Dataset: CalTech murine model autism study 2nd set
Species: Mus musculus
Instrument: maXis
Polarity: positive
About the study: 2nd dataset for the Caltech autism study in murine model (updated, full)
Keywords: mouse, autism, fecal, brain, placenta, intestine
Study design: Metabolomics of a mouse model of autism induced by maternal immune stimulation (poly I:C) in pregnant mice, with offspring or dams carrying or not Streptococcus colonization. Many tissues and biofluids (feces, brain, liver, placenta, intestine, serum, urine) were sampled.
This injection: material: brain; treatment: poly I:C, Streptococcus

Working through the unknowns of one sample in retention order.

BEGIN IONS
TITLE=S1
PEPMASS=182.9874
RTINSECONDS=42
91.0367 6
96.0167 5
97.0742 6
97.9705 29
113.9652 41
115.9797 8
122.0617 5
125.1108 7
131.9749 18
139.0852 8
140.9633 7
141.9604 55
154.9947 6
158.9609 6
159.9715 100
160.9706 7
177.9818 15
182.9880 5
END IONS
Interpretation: Likely inorganic or metal-containing ion.

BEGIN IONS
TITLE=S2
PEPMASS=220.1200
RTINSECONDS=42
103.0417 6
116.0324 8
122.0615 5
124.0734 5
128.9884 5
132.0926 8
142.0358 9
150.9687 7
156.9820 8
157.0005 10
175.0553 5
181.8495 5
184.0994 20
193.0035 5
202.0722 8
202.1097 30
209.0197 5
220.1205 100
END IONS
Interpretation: Best ion formula, uncertain: C9H18NO5+.

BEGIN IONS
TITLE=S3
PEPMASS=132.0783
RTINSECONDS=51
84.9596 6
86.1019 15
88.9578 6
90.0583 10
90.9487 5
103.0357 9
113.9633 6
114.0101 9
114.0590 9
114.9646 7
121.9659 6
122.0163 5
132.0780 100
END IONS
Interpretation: Best ion formula, uncertain: C4H10N3O2+. This scan alone may not settle the call.

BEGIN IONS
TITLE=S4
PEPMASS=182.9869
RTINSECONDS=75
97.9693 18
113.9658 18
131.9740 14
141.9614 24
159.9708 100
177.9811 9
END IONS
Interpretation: Likely inorganic or metal-containing ion.

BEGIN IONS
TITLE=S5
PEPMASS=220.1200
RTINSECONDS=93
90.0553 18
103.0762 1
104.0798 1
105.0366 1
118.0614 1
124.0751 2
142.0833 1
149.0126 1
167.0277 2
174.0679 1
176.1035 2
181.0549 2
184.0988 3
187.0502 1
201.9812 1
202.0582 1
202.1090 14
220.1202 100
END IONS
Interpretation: Likely pantothenic acid, CC(C)(CO)C(O)C(=O)NCCC(=O)O (C9H17NO5, [M+H]+). This scan alone may not settle the call.
Ranked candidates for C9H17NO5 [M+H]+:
  pantothenic acid, CC(C)(CO)C(O)C(=O)NCCC(=O)O 0.87
  something else 0.13
Annotated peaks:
  220.1202 = precursor
  202.1090 = C9H16NO4+
  184.0988 = C9H14NO3+
  103.0762 = C5H11O2+ (*C(O)C(C)(C)CO)
  90.0553 = C3H8NO2+

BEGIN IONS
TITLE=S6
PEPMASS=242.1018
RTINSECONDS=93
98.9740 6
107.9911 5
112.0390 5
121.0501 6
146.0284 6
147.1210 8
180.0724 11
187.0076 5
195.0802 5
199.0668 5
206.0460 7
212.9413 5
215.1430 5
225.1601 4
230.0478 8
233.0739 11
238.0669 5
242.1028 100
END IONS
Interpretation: The ion is C9H17NNaO5+. This ion alone may not settle the call.

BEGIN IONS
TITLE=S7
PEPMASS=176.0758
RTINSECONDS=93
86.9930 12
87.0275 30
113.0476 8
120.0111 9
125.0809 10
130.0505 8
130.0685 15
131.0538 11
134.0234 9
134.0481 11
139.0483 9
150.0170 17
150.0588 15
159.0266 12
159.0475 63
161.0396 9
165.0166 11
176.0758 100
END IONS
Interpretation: Best ion formula, uncertain: C7H14NO2S+. This scan alone may not settle the call.

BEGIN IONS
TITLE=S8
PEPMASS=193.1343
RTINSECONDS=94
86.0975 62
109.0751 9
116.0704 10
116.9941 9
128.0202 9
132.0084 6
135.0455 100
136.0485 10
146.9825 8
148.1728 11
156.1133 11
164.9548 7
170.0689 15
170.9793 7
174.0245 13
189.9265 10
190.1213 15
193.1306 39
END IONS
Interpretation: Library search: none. Formula: undetermined. By mass alone: 86.0975 C5H12N+. Possible markers: 86.0975 (leucine or isoleucine immonium).

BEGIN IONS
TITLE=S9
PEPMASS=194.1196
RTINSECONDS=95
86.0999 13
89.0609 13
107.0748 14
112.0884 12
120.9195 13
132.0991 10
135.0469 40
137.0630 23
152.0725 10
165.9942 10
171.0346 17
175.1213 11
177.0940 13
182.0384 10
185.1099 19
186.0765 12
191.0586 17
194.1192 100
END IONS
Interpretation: Best ion formula, uncertain: C11H16NO2+. This scan alone may not settle the call.

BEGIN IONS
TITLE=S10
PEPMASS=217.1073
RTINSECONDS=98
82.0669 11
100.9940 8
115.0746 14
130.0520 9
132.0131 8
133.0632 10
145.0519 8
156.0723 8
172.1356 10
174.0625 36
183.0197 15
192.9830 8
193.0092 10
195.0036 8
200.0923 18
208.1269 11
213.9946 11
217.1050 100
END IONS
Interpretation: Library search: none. Formula: undetermined. By mass alone: 82.0669 C5H8N+.

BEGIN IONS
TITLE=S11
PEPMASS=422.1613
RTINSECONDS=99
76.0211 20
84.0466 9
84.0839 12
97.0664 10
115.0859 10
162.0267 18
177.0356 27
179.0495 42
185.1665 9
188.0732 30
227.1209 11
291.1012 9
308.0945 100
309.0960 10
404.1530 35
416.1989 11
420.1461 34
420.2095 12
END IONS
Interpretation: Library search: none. Ranked ion formulas (unconfirmed): C16H28N3O8S+ 0.27. Mass differences fit H2O to 404.1530. By mass alone: 97.0664 C6H9O+.

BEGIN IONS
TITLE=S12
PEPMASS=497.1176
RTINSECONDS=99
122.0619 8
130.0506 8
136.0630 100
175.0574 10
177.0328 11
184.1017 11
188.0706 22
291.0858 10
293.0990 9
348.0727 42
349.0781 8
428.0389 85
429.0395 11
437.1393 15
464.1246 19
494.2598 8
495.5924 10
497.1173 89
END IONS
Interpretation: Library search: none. Formula: undetermined. By mass alone: 130.0506 C5H8NO3+, 122.0619 C7H8NO+.

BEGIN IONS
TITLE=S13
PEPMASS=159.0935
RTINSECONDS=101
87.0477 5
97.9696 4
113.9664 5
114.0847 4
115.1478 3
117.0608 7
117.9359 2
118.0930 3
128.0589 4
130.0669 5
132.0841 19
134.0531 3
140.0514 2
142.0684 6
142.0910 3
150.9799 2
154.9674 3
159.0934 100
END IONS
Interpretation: The ion is C10H11N2+. This scan alone may not settle the call.

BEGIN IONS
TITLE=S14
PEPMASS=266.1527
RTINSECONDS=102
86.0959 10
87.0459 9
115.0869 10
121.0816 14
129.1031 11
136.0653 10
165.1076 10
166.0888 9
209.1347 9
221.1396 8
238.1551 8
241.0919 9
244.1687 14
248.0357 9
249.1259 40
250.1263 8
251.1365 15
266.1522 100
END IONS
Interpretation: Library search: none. Formula: undetermined. Mass differences fit NH3 to 249.1259. By mass alone: 166.0888 C9H12NO2+, 115.0869 C5H11N2O+, 87.0459 C4H7O2+.

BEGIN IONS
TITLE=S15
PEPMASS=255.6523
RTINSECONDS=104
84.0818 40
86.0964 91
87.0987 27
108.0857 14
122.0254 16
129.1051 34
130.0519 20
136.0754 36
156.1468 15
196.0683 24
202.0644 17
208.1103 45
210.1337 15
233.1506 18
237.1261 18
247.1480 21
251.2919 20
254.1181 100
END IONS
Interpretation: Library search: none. Formula: undetermined.

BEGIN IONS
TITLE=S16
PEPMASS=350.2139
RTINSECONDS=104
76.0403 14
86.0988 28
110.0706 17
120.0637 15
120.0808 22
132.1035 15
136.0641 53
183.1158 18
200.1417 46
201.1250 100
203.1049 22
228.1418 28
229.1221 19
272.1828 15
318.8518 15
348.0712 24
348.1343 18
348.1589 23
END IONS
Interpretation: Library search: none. Formula: undetermined. By mass alone: 76.0403 C2H6NO2+.

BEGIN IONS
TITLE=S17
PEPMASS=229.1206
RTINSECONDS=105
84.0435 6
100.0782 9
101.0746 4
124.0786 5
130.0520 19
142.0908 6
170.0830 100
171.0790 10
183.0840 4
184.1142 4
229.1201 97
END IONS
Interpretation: Best ion formula, uncertain: C10H17N2O4+. This scan alone may not settle the call.
Annotated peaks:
  229.1201 = precursor
  171.0790 = C7H11N2O3+
  170.0830 = C8H12NO3+
  130.0520 = C5H8NO3+

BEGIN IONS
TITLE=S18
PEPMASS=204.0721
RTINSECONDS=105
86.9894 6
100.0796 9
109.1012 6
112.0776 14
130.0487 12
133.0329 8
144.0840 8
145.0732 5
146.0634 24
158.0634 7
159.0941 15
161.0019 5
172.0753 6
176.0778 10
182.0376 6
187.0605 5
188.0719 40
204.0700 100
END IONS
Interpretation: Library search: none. Formula: undetermined. Mass differences fit CO to 176.0778. By mass alone: 112.0776 C6H10NO+.

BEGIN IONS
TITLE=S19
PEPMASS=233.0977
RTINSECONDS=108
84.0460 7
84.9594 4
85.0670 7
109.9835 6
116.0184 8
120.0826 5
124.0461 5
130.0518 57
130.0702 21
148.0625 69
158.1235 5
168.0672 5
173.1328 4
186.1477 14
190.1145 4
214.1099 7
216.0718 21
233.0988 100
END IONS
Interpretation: Ion C9H17N2O3S+, likely [M+H]+ of C9H16N2O3S; structure open. Likely class: Carboxylic acids and derivatives. This scan alone may not settle the call.
Annotated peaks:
  233.0988 = precursor
  216.0718 = C9H14NO3S+
  168.0672 = C8H10NO3+
  130.0702 = C6H12NS+
  130.0518 = C5H8NO3+
  120.0826 = C8H10N+
  116.0184 = C4H6NOS+
  84.0460 = C4H6NO+

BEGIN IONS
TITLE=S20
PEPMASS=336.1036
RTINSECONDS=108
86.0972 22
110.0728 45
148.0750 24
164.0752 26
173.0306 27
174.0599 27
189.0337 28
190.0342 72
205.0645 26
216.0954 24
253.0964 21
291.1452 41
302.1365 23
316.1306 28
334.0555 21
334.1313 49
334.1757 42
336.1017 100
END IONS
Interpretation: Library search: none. Formula: undetermined. By mass alone: 86.0972 C5H12N+. Possible markers: 86.0972 (leucine or isoleucine immonium).

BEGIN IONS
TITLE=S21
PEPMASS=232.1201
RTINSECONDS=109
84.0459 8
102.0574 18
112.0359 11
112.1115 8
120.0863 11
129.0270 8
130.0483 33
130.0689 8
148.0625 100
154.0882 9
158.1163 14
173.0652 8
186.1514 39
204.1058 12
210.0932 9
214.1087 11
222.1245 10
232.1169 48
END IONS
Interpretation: Best ion formula, uncertain: C10H18NO5+.

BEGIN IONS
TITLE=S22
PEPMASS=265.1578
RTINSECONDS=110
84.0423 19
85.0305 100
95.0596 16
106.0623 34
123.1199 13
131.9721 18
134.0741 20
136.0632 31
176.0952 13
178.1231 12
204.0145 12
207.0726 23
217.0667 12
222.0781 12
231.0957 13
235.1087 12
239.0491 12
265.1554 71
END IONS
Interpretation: Best ion formula, uncertain: C14H21N2O3+. This scan alone may not settle the call.

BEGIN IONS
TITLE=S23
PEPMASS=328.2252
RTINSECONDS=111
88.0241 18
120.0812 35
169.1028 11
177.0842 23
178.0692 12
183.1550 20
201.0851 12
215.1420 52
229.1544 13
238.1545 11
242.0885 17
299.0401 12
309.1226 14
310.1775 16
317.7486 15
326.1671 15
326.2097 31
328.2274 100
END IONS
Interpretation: Best ion formula, uncertain: C16H30N3O4+. This scan alone may not settle the call.

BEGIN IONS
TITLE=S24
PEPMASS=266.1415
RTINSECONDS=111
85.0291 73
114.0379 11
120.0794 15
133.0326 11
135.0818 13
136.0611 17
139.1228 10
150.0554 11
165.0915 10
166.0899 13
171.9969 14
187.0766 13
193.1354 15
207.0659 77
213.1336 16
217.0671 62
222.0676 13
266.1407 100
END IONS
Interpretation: Best ion formula, uncertain: C14H20NO4+. This spectrum alone may not be enough to confirm it.

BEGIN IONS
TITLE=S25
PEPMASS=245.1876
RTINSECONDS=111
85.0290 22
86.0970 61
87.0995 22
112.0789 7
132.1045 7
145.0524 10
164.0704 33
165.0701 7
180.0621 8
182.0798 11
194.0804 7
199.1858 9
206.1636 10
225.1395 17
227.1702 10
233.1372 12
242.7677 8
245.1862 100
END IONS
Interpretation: Ion C12H25N2O3+, likely [M+H]+ of C12H24N2O3; structure open.
